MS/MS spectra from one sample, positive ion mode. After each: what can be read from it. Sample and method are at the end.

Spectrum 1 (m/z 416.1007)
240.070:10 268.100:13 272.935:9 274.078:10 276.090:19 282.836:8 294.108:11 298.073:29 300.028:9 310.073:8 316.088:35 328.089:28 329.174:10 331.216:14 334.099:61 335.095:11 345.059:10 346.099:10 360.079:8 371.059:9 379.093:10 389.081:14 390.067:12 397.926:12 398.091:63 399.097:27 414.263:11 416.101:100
Precursor loses H2O to 398.091, C6H8O6 to 240.070. Formula: undetermined. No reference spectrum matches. It comes off at 5.6 min.

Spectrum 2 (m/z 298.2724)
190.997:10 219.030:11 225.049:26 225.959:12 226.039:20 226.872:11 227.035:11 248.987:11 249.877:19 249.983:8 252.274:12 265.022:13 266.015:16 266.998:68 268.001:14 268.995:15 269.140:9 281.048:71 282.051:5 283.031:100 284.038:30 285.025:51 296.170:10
Ion formula probably C18H36NO2+. This scan alone may not settle the call. Much of the strong signal is not assigned to this ion. It comes off at 6.1 min.

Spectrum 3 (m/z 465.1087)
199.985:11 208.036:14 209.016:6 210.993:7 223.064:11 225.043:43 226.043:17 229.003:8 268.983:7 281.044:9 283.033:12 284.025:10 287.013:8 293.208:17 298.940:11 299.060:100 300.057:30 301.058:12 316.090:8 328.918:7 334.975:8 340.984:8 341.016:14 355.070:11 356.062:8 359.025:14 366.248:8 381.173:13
Assigned ions: 340.984 C13H4F3N2O4S+, 208.036 C11H5F3N+. Ion formula probably C22H20F3N2O4S+. It comes off at 6.8 min.

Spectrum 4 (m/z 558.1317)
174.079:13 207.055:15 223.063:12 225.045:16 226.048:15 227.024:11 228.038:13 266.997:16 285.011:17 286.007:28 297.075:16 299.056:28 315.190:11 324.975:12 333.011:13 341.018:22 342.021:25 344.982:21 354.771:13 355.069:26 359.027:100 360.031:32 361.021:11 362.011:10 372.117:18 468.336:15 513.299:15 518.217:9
Fragments: 342.021 C12H12N3O5S2+, 341.018 C11H9N4O7S+, 226.048 C5H12N3O5S+, 223.063 C8H15O5S+. Tentatively cefpodoxime proxetil, COCC1=C(C(=O)OC(C)OC(=O)OC(C)C)N2C(=O)C(NC(=O)C(=NOC)c3csc(N)n3)C2SC1 (C21H27N5O9S2, [M+H]+). It comes off at 6.8 min.
Possible structures for C21H27N5O9S2 [M+H]+ (probability): cefpodoxime proxetil, COCC1=C(C(=O)OC(C)OC(=O)OC(C)C)N2C(=O)C(NC(=O)C(=NOC)c3csc(N)n3)C2SC1 (57%) | something else (43%)

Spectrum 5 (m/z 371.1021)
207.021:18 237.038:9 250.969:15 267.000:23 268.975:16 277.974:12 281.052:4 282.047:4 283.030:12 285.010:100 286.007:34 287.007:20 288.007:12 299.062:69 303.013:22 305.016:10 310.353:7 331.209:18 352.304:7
Likely siloxane background ion. It comes off at 7.0 min.

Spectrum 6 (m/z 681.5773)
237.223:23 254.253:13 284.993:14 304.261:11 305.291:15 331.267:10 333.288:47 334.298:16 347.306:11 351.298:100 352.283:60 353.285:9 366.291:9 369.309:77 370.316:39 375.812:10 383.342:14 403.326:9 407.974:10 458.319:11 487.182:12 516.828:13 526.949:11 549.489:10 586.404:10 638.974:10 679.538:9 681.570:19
Ion formula probably C40H77N2O6+. It comes off at 7.4 min.

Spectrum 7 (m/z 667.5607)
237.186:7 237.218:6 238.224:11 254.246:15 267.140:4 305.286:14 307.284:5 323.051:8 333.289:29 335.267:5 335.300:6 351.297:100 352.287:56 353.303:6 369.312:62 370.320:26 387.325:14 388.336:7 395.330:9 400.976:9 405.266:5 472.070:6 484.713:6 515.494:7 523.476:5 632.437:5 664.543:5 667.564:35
Likely formula C39H74N2O6 ([M+H]+, ion C39H75N2O6+). This scan alone may not settle the call. It comes off at 7.7 min.

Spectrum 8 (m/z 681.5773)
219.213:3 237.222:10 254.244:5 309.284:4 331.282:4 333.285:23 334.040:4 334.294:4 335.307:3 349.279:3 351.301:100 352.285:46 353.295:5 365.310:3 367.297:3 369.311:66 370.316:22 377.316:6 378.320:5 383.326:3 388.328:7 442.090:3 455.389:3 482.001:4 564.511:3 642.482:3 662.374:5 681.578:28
Likely formula C40H76N2O6 ([M+H]+, ion C40H77N2O6+). It comes off at 7.9 min.
Possible structures for C40H76N2O6 [M+H]+ (probability): CCCCCCCCCCCCCC(CC(=O)NC(CCCN)C(=O)O)OC(=O)CC(O)CCCCCCCC1CC1CCCCCC (45%) | CCCCCCCCCCCCCC(CC(=O)NC(CCCN)C(=O)O)OC(=O)C(O)CCCCCCCCC1CC1CCCCCC (19%) | something else (36%)

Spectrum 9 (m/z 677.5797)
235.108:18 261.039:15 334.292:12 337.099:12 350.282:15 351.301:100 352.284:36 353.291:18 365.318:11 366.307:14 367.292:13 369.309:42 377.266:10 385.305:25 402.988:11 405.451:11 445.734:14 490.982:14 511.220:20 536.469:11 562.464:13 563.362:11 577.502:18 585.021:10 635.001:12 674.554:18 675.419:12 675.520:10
Tentatively CCCCCC=CCC=CCCCCCCCCCC(=O)OC(CCCCCCCC)CCCCCCC(=O)NC(CCCN)C(=O)O or a related isomer (C41H76N2O5, [M+H]+). This scan alone may not settle the call. It comes off at 7.9 min.
Possible structures for C41H76N2O5 [M+H]+ (probability): CCCCCC=CCC=CCCCCCCCCCC(=O)OC(CCCCCCCC)CCCCCCC(=O)NC(CCCN)C(=O)O (22%) | CCCCCC=CCC=CCCCCCCCCCC(=O)OC(CCCCCCC)CCCCCCCC(=O)NC(CCCN)C(=O)O (in silico) (3%) | something else (75%)

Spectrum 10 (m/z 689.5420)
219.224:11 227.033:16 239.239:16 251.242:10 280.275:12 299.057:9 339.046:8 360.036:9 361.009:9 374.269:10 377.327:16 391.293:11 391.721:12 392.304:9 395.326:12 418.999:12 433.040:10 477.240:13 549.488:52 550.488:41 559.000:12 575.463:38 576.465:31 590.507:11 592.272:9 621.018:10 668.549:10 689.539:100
Ion formula probably C39H74N2NaO6+. This ion alone may not settle the call. It comes off at 8.0 min.

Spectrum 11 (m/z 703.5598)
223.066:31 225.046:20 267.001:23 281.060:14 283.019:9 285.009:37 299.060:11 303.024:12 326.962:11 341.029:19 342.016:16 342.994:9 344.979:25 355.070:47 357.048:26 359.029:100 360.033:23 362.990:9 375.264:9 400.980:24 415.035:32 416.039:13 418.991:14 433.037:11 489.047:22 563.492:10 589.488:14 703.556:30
Ion formula probably C40H76N2NaO6+. This ion alone may not settle the call. It comes off at 8.2 min.

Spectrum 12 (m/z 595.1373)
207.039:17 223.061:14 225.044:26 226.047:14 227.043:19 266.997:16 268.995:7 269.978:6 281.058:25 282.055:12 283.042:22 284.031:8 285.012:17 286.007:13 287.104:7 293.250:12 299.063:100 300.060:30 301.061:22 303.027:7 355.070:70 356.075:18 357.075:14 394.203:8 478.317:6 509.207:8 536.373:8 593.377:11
Likely siloxane background ion. This scan alone may not settle the call. It comes off at 8.2 min.

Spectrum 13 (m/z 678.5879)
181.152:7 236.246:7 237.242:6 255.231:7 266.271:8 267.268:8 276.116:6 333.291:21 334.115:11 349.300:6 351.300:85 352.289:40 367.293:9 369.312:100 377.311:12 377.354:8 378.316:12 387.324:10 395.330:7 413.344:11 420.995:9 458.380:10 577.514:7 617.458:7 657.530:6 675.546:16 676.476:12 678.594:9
Ion formula probably C41H77N2O5+. The selected precursor is its M+1 isotope peak. It comes off at 8.3 min.

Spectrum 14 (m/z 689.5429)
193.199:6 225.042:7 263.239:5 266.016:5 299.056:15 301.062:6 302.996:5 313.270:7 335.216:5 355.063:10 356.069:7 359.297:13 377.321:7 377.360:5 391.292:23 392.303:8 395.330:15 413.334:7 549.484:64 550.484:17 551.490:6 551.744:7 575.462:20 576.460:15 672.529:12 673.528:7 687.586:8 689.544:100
Ion formula probably C39H74N2NaO6+. This ion alone may not settle the call. It comes off at 8.7 min.

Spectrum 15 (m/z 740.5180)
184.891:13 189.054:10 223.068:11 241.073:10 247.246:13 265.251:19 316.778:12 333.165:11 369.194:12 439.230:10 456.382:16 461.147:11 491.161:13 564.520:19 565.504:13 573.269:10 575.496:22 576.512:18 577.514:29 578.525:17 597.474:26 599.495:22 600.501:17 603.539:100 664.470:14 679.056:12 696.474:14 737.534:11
Ion formula probably C41H75NO8P+. This scan alone may not settle the call. It comes off at 9.0 min.

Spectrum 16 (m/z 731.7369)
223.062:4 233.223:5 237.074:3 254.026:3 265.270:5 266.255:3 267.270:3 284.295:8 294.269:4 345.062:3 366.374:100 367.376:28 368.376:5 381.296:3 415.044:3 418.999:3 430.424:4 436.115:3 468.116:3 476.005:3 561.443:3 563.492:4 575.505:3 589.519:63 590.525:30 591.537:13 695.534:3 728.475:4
Ion formula probably C48H95N2O2+. This scan alone may not settle the call. Much of the strong signal is not assigned to this ion. It comes off at 9.7 min.

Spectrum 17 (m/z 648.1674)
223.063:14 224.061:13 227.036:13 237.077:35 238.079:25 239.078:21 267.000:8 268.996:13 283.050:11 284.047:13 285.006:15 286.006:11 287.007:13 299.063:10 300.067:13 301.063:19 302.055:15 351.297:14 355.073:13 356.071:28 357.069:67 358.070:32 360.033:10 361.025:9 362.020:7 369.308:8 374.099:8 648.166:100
Formula candidates: C28H30N3O15+ (96% of fragment height). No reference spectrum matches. It comes off at 9.8 min.

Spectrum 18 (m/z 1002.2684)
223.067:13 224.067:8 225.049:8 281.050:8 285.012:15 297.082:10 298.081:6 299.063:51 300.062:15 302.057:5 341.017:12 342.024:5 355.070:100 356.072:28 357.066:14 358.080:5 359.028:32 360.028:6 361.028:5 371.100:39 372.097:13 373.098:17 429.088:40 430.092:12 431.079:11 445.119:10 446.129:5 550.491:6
Likely siloxane background ion. It comes off at 10.3 min.

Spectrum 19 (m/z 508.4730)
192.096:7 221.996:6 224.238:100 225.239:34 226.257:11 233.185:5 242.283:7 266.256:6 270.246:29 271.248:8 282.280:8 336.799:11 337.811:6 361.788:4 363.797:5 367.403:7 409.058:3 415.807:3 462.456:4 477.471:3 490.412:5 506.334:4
Tentatively the lipid Cer 32:2;O2 (C32H61NO3, [M+H]+). This scan alone may not settle the call. It comes off at 10.4 min.

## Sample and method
Acquired on: maXis
Sample metadata: method: C18 reversed phase, ESI, maXis Q-TOF; run type: blank
Dataset: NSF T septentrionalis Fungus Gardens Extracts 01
